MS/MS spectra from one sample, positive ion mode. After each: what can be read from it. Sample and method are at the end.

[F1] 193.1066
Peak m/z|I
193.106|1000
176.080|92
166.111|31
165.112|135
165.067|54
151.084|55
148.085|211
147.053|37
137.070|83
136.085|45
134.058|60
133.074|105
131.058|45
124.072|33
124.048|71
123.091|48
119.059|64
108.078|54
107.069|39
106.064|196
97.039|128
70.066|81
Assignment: Best ion formula, uncertain: C9H13N4O+. Retention 0.4 min.
Peak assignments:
  70.066: C4H8N+
  97.039: C4H5N2O+ (loss of C5H8N2)
  106.064: C7H8N+ (loss of C2H5N3O)
  119.059: C7H7N2+ (loss of C2H6N2O)
  123.091: C7H11N2+ (loss of C2H2N2O)
  131.058: C8H7N2+ (loss of CH6N2O)
  133.074: C8H9N2+ (loss of CH4N2O)
  136.085: C7H10N3+ (loss of C2H3NO)
  137.070: C7H9N2O+ (loss of C2H4N2)
  147.053: C8H7N2O+ (loss of CH6N2)
  148.085: C8H10N3+ (loss of CH3NO)
  151.084: C8H11N2O+ (loss of CH2N2)
  165.112: C8H13N4+ (loss of CO)
  176.080: C9H10N3O+ (loss of NH3)
  193.106: C9H13N4O+ (precursor)

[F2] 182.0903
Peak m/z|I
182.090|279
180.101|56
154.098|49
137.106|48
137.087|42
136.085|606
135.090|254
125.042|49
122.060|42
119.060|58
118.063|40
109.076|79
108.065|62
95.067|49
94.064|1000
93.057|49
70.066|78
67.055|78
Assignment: Precursor loses CH2O2 to 136.085. Small ions: 108.065 C3H10NO3+. Retention 0.4 min.

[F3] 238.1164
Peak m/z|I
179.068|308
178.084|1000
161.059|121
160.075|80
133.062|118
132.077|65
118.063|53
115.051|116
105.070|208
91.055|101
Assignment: Candidate ion formulas, none certain: C11H16N3O3+ 0.18. Small ions: 105.070 C8H9+. Retention 1.2 min.

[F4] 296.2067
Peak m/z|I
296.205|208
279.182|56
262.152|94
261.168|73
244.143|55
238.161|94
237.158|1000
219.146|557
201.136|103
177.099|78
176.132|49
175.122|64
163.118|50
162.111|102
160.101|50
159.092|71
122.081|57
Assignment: Best ion formula, uncertain: C14H26N5O2+. Retention 1.6 min.
Peak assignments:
  175.122: C11H15N2+
  201.136: C13H17N2+ (loss of CH9N3O2)
  219.146: C13H19N2O+ (loss of CH7N3O)
  237.158: C13H21N2O2+ (loss of CH5N3)
  261.168: C14H21N4O+ (loss of H2O + NH3)
  296.205: C14H26N5O2+ (precursor)

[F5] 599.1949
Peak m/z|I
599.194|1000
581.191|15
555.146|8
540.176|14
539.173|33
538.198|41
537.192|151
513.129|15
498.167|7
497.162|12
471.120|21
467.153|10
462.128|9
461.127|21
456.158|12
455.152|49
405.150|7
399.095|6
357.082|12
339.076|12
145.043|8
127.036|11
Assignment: Ion C25H36NaO15+, likely [M+Na]+ of C25H36O15; structure open. Retention 3.5 min.
Peak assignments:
  127.036: C4H8NaO3+
  339.076: C8H19O14+
  461.127: C19H25O13+
  467.153: C22H27O11+
  537.192: C24H34NaO12+ (loss of CH2O3)
  599.194: C25H36NaO15+ (precursor)
Candidates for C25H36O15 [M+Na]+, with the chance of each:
  0.21 CC(O)(CC(=O)O)CC(=O)OCC1OC(OCCc2ccc(O)cc2)C(OC2OCC(O)(CO)C2O)C(O)C1O
  0.79 none of these

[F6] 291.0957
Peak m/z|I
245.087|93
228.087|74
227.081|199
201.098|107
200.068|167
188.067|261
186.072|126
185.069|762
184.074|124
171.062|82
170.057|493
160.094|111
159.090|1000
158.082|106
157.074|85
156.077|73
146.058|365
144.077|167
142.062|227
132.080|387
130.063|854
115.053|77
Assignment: [M+H]+ of C14H14N2O5; best candidate, uncertain: Malonyltryptophan, O=C(O)CC(=O)NC(Cc1c[nH]c2ccccc12)C(=O)O. Class: Carboxylic acids and derivatives. Retention 3.5 min.
Peak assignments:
  115.053: C9H7+
  130.063: C9H8N+
  132.080: C9H10N+
  146.058: C9H8NO+
  157.074: C10H9N2+
  159.090: C10H11N2+
  170.057: C11H8NO+
  184.074: C12H10NO+
  185.069: C11H9N2O+
  200.068: C12H10NO2+ (loss of C2H5NO3)
  227.081: C13H11N2O2+ (loss of CH2O2 + H2O)
Candidates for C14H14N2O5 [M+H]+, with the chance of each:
  0.66 Malonyltryptophan, O=C(O)CC(=O)NC(Cc1c[nH]c2ccccc12)C(=O)O
  0.34 none of these

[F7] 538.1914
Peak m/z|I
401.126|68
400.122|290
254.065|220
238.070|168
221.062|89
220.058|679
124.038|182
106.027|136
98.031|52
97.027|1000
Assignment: Tentatively O=C(OCC1(O)COC(OC2C(Oc3ccc(CCO)cc3)OC(CO)C(O)C2O)C1O)c1cccnc1 or a related isomer (C25H31NO12, [M+H]+). Class: Organooxygen compounds. Retention 3.6 min.
Peak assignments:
  97.027: C5H5O2+
  106.027: C6H4NO+
  124.038: C6H6NO2+
  220.058: C11H10NO4+
  238.070: C11H12NO5+
  254.065: C11H12NO6+
  400.122: C17H22NO10+
Candidates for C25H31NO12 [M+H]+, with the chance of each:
  0.56 O=C(OCC1(O)COC(OC2C(Oc3ccc(CCO)cc3)OC(CO)C(O)C2O)C1O)c1cccnc1
  0.08 O=C(OCC1(O)COC(OC2C(Oc3ccc(CCO)cc3)OC(CO)C(O)C2O)C1O)c1ccccn1
  0.36 none of these

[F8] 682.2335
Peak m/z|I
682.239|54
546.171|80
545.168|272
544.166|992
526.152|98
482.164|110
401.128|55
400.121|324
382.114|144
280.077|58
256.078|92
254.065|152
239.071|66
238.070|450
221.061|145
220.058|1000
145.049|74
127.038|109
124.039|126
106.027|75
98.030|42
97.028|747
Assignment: Ion C31H40NO16+, likely [M+H]+ of C31H39NO16; structure open. Retention 4.0 min.
Peak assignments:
  97.028: C5H5O2+
  106.027: C6H4NO+
  124.039: C6H6NO2+
  127.038: C6H7O3+
  145.049: C6H9O4+
  220.058: C11H10NO4+
  238.070: C11H12NO5+
  254.065: C11H12NO6+
  256.078: C11H14NO6+
  382.114: C10H24NO14+
  400.121: C17H22NO10+
  526.152: C23H28NO13+

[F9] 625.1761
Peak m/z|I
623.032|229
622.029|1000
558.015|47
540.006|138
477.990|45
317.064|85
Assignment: Ion formula C28H33O16+; adduct and structure open. Some main peaks are unassigned, so the spectrum may be mixed. Retention 4.0 min.

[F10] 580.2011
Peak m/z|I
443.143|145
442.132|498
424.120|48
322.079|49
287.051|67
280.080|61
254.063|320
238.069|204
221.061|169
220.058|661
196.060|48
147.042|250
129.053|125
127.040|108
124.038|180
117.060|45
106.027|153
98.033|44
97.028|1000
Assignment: Ion C27H34NO13+, likely [M+H]+ of C27H33NO13; structure open. Retention 4.1 min.
Peak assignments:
  97.028: C5H5O2+
  106.027: C6H4NO+
  124.038: C6H6NO2+
  129.053: C6H9O3+
  147.042: C9H7O2+
  196.060: C9H10NO4+
  220.058: C11H10NO4+
  238.069: C11H12NO5+
  254.063: C11H12NO6+
  280.080: C13H14NO6+
  287.051: C15H11O6+
  424.120: C19H22NO10+
  442.132: C19H24NO11+

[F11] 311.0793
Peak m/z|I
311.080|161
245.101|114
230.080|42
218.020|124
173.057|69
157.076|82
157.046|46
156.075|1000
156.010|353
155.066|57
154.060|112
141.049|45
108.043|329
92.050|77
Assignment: Likely Sulfadimethoxine, COc1cc(NS(=O)(=O)c2ccc(N)cc2)nc(OC)n1 (C12H14N4O4S, [M+H]+). Class: Benzene and substituted derivatives. Retention 4.3 min.
Peak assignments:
  92.050: C6H6N+ from *c1ccc(N)cc1
  108.043: C6H6NO+
  154.060: C6H8N3O2+ from *Nc1cc(OC)nc(OC)n1
  156.010: C6H6NO2S+ from *S(=O)(=O)c1ccc(N)cc1
  156.075: C6H10N3O2+ from *Nc1cc(OC)nc(OC)n1
  218.020: C6H8N3O4S+ from *S(=O)(=O)Nc1cc(OC)nc(OC)n1
  245.101: C12H13N4O2+ (loss of H2O2S)
  311.080: C12H15N4O4S+ (precursor)
Candidates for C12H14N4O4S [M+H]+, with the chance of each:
  0.78 Sulfadimethoxine, COc1cc(NS(=O)(=O)c2ccc(N)cc2)nc(OC)n1
  0.09 sulphamoprine, COc1cc(OC)nc(NS(=O)(=O)c2ccc(N)cc2)n1
  0.05 Sulfadoxine, COc1ncnc(NS(=O)(=O)c2ccc(N)cc2)c1OC
  0.08 none of these

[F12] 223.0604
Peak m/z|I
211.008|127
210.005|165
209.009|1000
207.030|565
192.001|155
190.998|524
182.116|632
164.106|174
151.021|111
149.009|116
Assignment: Probably not a sample metabolite as such: iron adduct ion, FeC7H19O4+. A better scan would help confirm this. Retention 5.4 min.

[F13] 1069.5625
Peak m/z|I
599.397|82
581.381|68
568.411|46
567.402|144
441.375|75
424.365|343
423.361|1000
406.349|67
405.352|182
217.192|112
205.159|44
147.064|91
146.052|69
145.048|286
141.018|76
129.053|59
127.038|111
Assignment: [M+H]+ of C54H84O21; probably Soyasaponin bg, CC1=C(O)C(=O)CC(OC2CC(C)(C)CC3C4=CCC5C6(C)CCC(OC7OC(C(=O)O)C(O)C(O)C7OC7OC(CO)C(O)C(O)C7OC7OC(C)C(O)C(O)C7O)C(C)(CO)C6CCC5(C)C4(C)CCC23C)O1 or a near isomer. Retention 6.1 min.
Peak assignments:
  127.038: C6H7O3+
  129.053: C6H9O3+
  141.018: C6H5O4+
  145.048: C6H9O4+
  147.064: C6H11O4+
  217.192: C16H25+
  405.352: C23H49O5+
  423.361: C30H47O+
  599.397: C29H59O12+
Candidates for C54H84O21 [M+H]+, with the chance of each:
  0.71 Soyasaponin bg, CC1=C(O)C(=O)CC(OC2CC(C)(C)CC3C4=CCC5C6(C)CCC(OC7OC(C(=O)O)C(O)C(O)C7OC7OC(CO)C(O)C(O)C7OC7OC(C)C(O)C(O)C7O)C(C)(CO)C6CCC5(C)C4(C)CCC23C)O1
  0.29 none of these

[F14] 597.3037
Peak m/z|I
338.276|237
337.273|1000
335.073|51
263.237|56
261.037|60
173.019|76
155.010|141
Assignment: A weak lead: LPI 18:2, C27H49O12P, [M+H]+. Retention 6.6 min.
Peak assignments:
  155.010: C3H8O5P+
  173.019: C3H10O6P+
  335.073: C9H20O11P+
  337.273: C21H37O3+

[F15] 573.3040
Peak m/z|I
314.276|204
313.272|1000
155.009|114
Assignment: Likely the lipid LPI 16:0 (C25H49O12P, [M+H]+). Retention 6.7 min.
Peak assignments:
  155.009: C3H8O5P+
  313.272: C19H37O3+

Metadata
Source given for the study: food metagenome
MS platform: maXis
Study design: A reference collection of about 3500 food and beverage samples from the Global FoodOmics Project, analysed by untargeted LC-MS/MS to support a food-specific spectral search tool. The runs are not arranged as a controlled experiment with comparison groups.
Extract: ethanol
Method: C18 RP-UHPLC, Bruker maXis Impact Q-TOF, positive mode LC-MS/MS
Material: food and beverage
Project: Global Foodomics dataset 3500
